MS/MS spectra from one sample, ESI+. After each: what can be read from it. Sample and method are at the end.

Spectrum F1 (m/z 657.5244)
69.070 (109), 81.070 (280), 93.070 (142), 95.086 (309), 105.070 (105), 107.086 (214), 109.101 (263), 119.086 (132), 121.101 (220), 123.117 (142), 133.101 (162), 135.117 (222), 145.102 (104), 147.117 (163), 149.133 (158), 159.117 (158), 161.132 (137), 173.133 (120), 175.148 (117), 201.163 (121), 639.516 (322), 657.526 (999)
Neutral losses: H2O to 639.516. Low-mass fragments fit 173.133 C13H17+, 161.132 C12H17+, 159.117 C12H15+, 149.133 C11H17+, 147.117 C11H15+, 135.117 C10H15+, 133.101 C10H13+, 123.117 C9H15+, 119.086 C9H11+, 109.101 C8H13+, 107.086 C8H11+, 95.086 C7H11+, 93.070 C7H9+, 81.070 C6H9+. RT = 21.4 min

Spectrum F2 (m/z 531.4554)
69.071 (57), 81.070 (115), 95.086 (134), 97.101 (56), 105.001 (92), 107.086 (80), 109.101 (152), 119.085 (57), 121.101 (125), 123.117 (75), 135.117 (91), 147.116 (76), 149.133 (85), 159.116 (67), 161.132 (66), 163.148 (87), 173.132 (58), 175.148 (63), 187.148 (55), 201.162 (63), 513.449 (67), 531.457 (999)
Low-mass fragments fit 173.132 C13H17+, 163.148 C12H19+, 149.133 C11H17+, 147.116 C11H15+, 135.117 C10H15+, 123.117 C9H15+, 119.085 C9H11+, 109.101 C8H13+, 107.086 C8H11+, 97.101 C7H13+, 95.086 C7H11+, 81.070 C6H9+. Formula candidates: C38H59O+ (score 0.47, explains 73%). RT = 20.8 min

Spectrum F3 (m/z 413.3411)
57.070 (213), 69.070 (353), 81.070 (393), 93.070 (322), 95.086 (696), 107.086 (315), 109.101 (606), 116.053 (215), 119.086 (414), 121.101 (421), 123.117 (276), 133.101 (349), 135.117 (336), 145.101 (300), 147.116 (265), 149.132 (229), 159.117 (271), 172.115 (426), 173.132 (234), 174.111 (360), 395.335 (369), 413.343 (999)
Tentative composition C28H45O2+. RT = 20.2 min.
Annotated peaks: 57.070 C4H9+; 69.070 C5H9+; 81.070 C6H9+; 93.070 C7H9+; 95.086 C7H11+; 107.086 C8H11+; 109.101 C8H13+; 119.086 C9H11+; 123.117 C9H15+; 133.101 C10H13+; 135.117 C10H15+; 145.101 C11H13+; 147.116 C11H15+; 149.132 C11H17+; 159.117 C12H15+; 173.132 C13H17+; 413.343 precursor

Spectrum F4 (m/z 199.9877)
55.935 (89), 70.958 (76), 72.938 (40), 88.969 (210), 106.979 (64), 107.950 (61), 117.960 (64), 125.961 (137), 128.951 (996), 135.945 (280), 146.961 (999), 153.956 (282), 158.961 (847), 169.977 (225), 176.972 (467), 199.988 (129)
Reads as inorganic or metal-containing ion. RT = 22.4 min

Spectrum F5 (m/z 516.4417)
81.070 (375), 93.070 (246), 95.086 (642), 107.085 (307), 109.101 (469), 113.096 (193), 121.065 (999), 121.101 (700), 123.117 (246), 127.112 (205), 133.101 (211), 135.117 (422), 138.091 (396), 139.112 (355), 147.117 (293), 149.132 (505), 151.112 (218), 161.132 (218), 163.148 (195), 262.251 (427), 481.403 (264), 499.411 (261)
Formula candidates: C33H58NO3+ (score 0.69, explains 90%). The first would be C33H57NO3 as [M+H]+. Assuming C33H58NO3+: assigned ions: 481.403 C33H53O2+, 163.148 C12H19+, 161.132 C12H17+, 151.112 C10H15O+, 149.132 C11H17+, 147.117 C11H15+, 139.112 C9H15O+, 138.091 C8H12NO+, 135.117 C10H15+, 133.101 C10H13+, 127.112 C8H15O+, 123.117 C9H15+, 121.065 C8H9O+, 113.096 C7H13O+, 109.101 C8H13+, 107.085 C8H11+, 95.086 C7H11+, 93.070 C7H9+, 81.070 C6H9+. RT = 21.3 min

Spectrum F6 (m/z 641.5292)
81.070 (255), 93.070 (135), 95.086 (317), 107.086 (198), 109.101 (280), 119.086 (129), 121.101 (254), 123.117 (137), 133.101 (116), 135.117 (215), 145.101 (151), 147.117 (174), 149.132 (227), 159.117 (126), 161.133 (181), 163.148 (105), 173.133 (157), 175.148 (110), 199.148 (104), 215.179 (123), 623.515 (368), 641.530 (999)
Low-mass fragments fit 163.148 C12H19+, 161.133 C12H17+, 159.117 C12H15+, 149.132 C11H17+, 147.117 C11H15+, 145.101 C11H13+, 135.117 C10H15+, 133.101 C10H13+, 123.117 C9H15+, 119.086 C9H11+, 109.101 C8H13+, 107.086 C8H11+, 95.086 C7H11+, 93.070 C7H9+, 81.070 C6H9+. RT = 21.8 min

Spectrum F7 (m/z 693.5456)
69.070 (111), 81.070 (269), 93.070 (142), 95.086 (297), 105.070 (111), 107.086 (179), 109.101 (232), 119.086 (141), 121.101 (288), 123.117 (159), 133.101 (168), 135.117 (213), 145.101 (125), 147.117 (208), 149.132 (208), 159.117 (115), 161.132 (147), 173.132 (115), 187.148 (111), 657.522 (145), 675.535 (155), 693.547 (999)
Neutral losses: H2O to 675.535. Formula candidates: C45H73O5+ (score 0.89, explains 100%). The first would be C45H72O5 as [M+H]+. Assuming C45H73O5+: assigned ions: 675.535 C45H71O4+, 657.522 C45H69O3+, 187.148 C14H19+, 173.132 C13H17+, 161.132 C12H17+, 159.117 C12H15+, 149.132 C11H17+, 147.117 C11H15+, 145.101 C11H13+, 135.117 C10H15+, 133.101 C10H13+, 123.117 C9H15+, 119.086 C9H11+, 109.101 C8H13+, 107.086 C8H11+, 105.070 C8H9+, 95.086 C7H11+, 93.070 C7H9+, 81.070 C6H9+, 69.070 C5H9+. RT = 20.4 min

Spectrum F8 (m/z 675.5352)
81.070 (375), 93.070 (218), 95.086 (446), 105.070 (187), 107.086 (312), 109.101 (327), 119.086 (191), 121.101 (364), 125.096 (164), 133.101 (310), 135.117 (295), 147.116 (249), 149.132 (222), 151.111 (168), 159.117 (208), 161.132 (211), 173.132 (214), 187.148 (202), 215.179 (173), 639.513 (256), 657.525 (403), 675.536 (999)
Neutral losses: H2O to 657.525, 2 H2O to 639.513. Formula candidates: C45H71O4+ (score 0.76, explains 91%). The first would be C45H70O4 as [M+H]+. Assuming C45H71O4+: fragments: 657.525 C45H69O3+, 639.513 C45H67O2+, 215.179 C16H23+, 187.148 C14H19+, 173.132 C13H17+, 161.132 C12H17+, 159.117 C12H15+, 151.111 C10H15O+, 149.132 C11H17+, 147.116 C11H15+, 135.117 C10H15+, 133.101 C10H13+, 125.096 C8H13O+, 119.086 C9H11+, 109.101 C8H13+, 107.086 C8H11+, 105.070 C8H9+, 95.086 C7H11+, 93.070 C7H9+, 81.070 C6H9+. RT = 20.5 min

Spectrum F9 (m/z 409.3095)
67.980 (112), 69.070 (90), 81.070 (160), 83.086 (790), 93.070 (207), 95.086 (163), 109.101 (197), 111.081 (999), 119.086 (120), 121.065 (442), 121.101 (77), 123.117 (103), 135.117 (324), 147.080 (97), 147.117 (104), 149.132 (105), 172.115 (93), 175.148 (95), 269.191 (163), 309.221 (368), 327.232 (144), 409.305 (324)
Tentative composition C28H41O2+. RT = 20.5 min.
Candidates for C28H40O2 [M+H]+, with the chance of each: CC(C)=C(C)CC(O)C(C)C1CCC2C3C=CC4=CC(=O)C=CC4(C)C3CCC12C, p=14%; other, p=86%
Annotated peaks: 69.070 C5H9+; 81.070 C6H9+; 83.086 C6H11+; 93.070 C7H9+; 95.086 C7H11+; 109.101 C8H13+; 111.081 C7H11O+; 119.086 C9H11+; 121.065 C8H9O+; 123.117 C9H15+; 135.117 C10H15+; 147.080 C10H11O+; 147.117 C11H15+; 149.132 C11H17+; 175.148 C13H19+; 269.191 C19H25O+; 309.221 C22H29O+; 327.232 C22H31O2+ (C6H10 lost)

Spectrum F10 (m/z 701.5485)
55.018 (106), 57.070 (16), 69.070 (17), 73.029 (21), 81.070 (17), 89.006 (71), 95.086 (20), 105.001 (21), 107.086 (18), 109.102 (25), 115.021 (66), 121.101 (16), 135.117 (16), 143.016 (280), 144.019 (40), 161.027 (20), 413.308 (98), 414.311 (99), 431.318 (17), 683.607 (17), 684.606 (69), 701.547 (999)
Low-mass fragments fit 135.117 C10H15+, 109.102 C8H13+, 81.070 C6H9+, 73.029 C3H5O2+, 69.070 C5H9+. RT = 20.5 min

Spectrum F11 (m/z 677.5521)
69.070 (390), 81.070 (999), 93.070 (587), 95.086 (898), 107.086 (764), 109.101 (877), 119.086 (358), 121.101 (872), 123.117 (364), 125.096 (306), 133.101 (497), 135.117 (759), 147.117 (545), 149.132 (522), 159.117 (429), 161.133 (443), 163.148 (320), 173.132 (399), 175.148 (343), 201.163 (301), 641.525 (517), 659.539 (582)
Low-mass fragments fit 173.132 C13H17+, 163.148 C12H19+, 161.133 C12H17+, 159.117 C12H15+, 149.132 C11H17+, 147.117 C11H15+, 135.117 C10H15+, 133.101 C10H13+, 125.096 C8H13O+, 123.117 C9H15+, 119.086 C9H11+, 109.101 C8H13+, 107.086 C8H11+, 95.086 C7H11+, 93.070 C7H9+, 81.070 C6H9+. Formula candidates: C45H73O4+ (score 0.43, explains 91%). RT = 20.5 min

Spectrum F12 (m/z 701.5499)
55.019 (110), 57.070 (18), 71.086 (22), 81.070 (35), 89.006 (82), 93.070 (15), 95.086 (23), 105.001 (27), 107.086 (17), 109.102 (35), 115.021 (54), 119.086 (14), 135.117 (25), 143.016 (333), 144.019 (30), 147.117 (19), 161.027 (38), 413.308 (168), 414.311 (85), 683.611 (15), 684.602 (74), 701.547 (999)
Low-mass fragments fit 147.117 C11H15+, 135.117 C10H15+, 109.102 C8H13+, 107.086 C8H11+, 95.086 C7H11+, 57.070 C4H9+. RT = 21.5 min

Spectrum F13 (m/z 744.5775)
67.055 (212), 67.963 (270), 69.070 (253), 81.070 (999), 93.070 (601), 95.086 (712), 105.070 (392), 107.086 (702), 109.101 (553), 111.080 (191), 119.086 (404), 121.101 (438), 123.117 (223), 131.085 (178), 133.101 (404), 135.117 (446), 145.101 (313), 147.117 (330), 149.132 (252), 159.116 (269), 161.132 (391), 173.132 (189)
Formula candidates: C45H78NO7+ (score 0.70, explains 96%). Assuming C45H78NO7+: fragments: 173.132 C13H17+, 161.132 C12H17+, 159.116 C12H15+, 149.132 C11H17+, 147.117 C11H15+, 145.101 C11H13+, 135.117 C10H15+, 133.101 C10H13+, 131.085 C10H11+, 123.117 C9H15+, 119.086 C9H11+, 111.080 C7H11O+, 109.101 C8H13+, 107.086 C8H11+, 105.070 C8H9+, 95.086 C7H11+, 93.070 C7H9+, 81.070 C6H9+, 69.070 C5H9+, 67.055 C5H7+. RT = 20.2 min

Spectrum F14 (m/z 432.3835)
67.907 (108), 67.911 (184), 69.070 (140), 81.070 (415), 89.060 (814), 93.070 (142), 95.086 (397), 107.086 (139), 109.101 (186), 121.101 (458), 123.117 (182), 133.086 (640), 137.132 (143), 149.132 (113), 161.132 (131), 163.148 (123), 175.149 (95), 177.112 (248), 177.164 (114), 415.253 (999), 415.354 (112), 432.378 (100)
Composition C28H50NO2+; not identified further. Another ion of the same compound would help confirm this. RT = 21.0 min.
Annotated peaks: 69.070 C5H9+; 81.070 C6H9+; 93.070 C7H9+; 95.086 C7H11+; 107.086 C8H11+; 109.101 C8H13+; 123.117 C9H15+; 137.132 C10H17+; 149.132 C11H17+; 161.132 C12H17+; 163.148 C12H19+; 175.149 C13H19+; 177.164 C13H21+

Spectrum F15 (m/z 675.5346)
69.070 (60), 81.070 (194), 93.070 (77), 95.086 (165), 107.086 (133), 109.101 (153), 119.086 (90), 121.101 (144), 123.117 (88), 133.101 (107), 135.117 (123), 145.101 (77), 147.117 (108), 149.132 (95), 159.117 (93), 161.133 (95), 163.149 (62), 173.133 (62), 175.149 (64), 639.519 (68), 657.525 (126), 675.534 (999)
Neutral losses: H2O to 657.525. Formula candidates: C45H71O4+ (score 0.87, explains 88%). The first would be C45H70O4 as [M+H]+. Assuming C45H71O4+: main product ions: 657.525 C45H69O3+, 173.133 C13H17+, 163.149 C12H19+, 161.133 C12H17+, 159.117 C12H15+, 149.132 C11H17+, 147.117 C11H15+, 145.101 C11H13+, 135.117 C10H15+, 133.101 C10H13+, 123.117 C9H15+, 119.086 C9H11+, 109.101 C8H13+, 107.086 C8H11+, 95.086 C7H11+, 93.070 C7H9+, 81.070 C6H9+, 69.070 C5H9+. RT = 21.6 min

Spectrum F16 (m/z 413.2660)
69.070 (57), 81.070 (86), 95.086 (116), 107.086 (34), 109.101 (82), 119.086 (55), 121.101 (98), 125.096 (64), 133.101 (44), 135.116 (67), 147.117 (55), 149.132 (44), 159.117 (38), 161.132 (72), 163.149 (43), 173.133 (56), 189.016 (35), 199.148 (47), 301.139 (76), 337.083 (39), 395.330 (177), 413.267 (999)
Likely formula C24H38O4 ([M+Na]+, ion C24H38NaO4+). RT = 21.3 min.
Candidates for C24H38O4 [M+Na]+, with the chance of each: Apocholic acid, CC(CCC(=O)O)C1CCC2=C3CCC4CC(O)CCC4(C)C3CC(O)C21C, p=28%; 3beta,6beta-Dihydroxychol-4-en-24-oic Acid, CC(CCC(=O)O)C1CCC2C3CC(O)C4=CC(O)CCC4(C)C3CCC12C, p=3%; other, p=69%
Annotated peaks: 69.070 C5H9+; 81.070 C6H9+; 95.086 C7H11+; 107.086 C8H11+; 109.101 C8H13+; 119.086 C9H11+; 125.096 C8H13O+; 133.101 C10H13+; 135.116 C10H15+; 147.117 C11H15+; 149.132 C11H17+; 159.117 C12H15+; 161.132 C12H17+; 163.149 C12H19+; 173.133 C13H17+; 189.016 C8H6NaO4+; 199.148 C15H19+; 413.267 precursor

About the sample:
Sample origin: Solanum capsicoides
Acquired on: Q Exactive Plus
Preparation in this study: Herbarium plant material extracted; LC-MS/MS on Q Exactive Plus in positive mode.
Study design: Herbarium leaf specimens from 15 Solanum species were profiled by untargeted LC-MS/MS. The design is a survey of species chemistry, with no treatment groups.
Material: herbarium plant specimen
Method: positive mode, Q Exactive Plus
Project: RFA Herbarium Solanum samples 2018
